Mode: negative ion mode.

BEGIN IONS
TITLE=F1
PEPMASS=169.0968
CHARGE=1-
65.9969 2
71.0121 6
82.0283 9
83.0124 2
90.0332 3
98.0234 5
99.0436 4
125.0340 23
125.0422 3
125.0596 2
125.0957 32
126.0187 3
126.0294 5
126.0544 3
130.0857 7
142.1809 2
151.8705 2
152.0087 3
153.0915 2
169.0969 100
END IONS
Ion formula C8H13N2O2-; adduct and structure open. This scan alone may not settle the call. Retention time: 4.3 min. Energy setting: 35.

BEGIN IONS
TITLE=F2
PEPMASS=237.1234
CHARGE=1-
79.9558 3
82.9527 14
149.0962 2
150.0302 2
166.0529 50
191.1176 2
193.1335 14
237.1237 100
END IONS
Best ion formula, uncertain: C12H17N2O3-. This scan alone may not settle the call. Retention time: 3.9 min. Energy setting: 35.

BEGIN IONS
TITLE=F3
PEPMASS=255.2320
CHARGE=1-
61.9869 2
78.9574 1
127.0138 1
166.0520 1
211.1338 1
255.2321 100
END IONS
Best ion formula, uncertain: C16H31O2-. Retention time: 4.5 min. Energy setting: 35.

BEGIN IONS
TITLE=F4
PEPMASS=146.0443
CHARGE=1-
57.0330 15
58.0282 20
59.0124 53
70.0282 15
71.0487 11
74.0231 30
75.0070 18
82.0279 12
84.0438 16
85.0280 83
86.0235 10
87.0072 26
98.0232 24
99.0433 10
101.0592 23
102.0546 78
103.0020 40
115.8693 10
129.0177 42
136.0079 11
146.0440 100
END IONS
Mass differences fit NH3 to 129.0177, CO2 to 102.0546, C2H4O2 to 86.0235, CH2O2 + H2O to 82.0279. Formula: undetermined. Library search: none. Retention time: 4.0 min. Energy setting: 35.

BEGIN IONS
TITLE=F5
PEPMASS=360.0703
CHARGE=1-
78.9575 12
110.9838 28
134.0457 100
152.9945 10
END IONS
Likely COP(=O)(O)OCC1OC(n2cnc3c(N)ncnc32)C(O)C1O (C11H16N5O7P, [M-H]-). Retention time: 4.4 min. Energy setting: 35.
Assigned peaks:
  m/z 134.0457 C4H8NO4-
Ranked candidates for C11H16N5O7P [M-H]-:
  COP(=O)(O)OCC1OC(n2cnc3c(N)ncnc32)C(O)C1O: 0.72
  COP(=O)(O)OC1C(CO)OC(n2cnc3c(N)ncnc32)C1O: 0.03
  none of these: 0.25

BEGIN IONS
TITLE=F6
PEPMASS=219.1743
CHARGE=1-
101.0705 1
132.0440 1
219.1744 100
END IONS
Best ion formula, uncertain: C15H23O-. This scan alone may not settle the call. Retention time: 4.7 min. Energy setting: 35.

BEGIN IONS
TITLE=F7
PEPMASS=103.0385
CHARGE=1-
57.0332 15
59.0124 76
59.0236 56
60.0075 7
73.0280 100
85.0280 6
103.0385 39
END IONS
Mass differences fit CH2O to 73.0280, CH2O2 to 57.0332. Formula: undetermined. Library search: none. Retention time: 4.7 min. Energy setting: 35.

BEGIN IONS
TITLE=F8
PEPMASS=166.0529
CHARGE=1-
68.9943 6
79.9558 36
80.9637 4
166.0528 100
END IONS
Likely inorganic or metal-containing ion. This scan alone may not settle the call. Retention time: 4.8 min. Energy setting: 35.

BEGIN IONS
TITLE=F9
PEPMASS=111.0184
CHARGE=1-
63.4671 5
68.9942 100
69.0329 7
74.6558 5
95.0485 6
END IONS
Likely inorganic or metal-containing ion. This scan alone may not settle the call. Retention time: 4.1 min. Energy setting: 35.

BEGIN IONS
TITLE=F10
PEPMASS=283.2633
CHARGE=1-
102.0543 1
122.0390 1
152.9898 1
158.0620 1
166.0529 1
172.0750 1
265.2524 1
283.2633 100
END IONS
C18H35O2-; most likely C18H36O2 as [M-H]-. No structure assigned. Retention time: 4.1 min. Energy setting: 35.

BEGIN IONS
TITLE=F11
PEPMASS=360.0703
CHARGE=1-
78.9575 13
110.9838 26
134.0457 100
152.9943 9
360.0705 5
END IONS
Likely COP(=O)(O)OCC1OC(n2cnc3c(N)ncnc32)C(O)C1O (C11H16N5O7P, [M-H]-). Retention time: 4.0 min. Energy setting: 35.
Assigned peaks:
  m/z 360.0705 precursor
  m/z 134.0457 C4H8NO4-
Ranked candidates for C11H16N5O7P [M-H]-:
  COP(=O)(O)OCC1OC(n2cnc3c(N)ncnc32)C(O)C1O: 0.72
  COP(=O)(O)OC1C(CO)OC(n2cnc3c(N)ncnc32)C1O: 0.03
  none of these: 0.25

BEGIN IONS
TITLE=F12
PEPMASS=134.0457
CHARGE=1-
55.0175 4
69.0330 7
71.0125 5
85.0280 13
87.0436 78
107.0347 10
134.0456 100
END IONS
Mass differences fit HCN to 107.0347. Low-mass fragments fit 107.0347 C3H7O4-. Formula: undetermined. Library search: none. Retention time: 4.0 min. Energy setting: 35.

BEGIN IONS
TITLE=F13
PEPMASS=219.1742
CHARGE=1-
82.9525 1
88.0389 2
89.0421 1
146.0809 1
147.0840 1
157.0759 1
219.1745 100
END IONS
Ion formula C15H23O-; adduct and structure open. This scan alone may not settle the call. Retention time: 4.3 min. Energy setting: 35.

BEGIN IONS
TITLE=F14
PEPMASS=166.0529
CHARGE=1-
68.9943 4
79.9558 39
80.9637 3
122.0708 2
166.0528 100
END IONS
Likely inorganic or metal-containing ion. This scan alone may not settle the call. Retention time: 4.4 min. Energy setting: 35.

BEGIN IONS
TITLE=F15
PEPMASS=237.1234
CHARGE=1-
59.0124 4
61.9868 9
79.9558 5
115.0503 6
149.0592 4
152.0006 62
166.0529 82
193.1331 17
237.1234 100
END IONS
Best ion formula, uncertain: C12H17N2O3-. This scan alone may not settle the call. Retention time: 4.7 min. Energy setting: 35.

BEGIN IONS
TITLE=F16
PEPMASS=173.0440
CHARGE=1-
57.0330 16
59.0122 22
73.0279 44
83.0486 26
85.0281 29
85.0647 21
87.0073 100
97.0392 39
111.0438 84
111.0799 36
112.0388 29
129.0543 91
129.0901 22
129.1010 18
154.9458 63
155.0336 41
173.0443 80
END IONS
Best ion formula, uncertain: C7H9O5-. This spectrum alone may not be enough to confirm it. Retention time: 4.0 min. Energy setting: 35.

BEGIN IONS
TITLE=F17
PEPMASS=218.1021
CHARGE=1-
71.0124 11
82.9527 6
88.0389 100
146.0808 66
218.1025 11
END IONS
[M-H]- of C9H17NO5: pantothenic acid, CC(C)(CO)C(O)C(=O)NCCC(=O)O. Retention time: 4.2 min. Energy setting: 35.

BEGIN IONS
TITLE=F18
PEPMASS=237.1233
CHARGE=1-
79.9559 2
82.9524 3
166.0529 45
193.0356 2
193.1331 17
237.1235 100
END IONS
Best ion formula, uncertain: C12H17N2O3-. This scan alone may not settle the call. Retention time: 4.3 min. Energy setting: 35.

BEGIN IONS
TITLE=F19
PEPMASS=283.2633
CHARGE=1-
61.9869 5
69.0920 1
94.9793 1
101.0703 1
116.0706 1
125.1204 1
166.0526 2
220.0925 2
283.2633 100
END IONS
Best ion formula, uncertain: C18H35O2-. Retention time: 4.5 min. Energy setting: 35.

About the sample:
Source: Mus musculus
Mass spectrometer: Thermo Q Exactive Orbitrap
Study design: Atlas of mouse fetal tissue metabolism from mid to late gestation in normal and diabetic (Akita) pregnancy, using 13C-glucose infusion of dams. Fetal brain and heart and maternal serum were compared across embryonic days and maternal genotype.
Run details: material: fetal heart; time: embryonic day 10; treatment: 13C-glucose infusion of dam for 3 hours; genotype: Akita diabetic dam; health: diabetic pregnancy (hyperglycemic)
Data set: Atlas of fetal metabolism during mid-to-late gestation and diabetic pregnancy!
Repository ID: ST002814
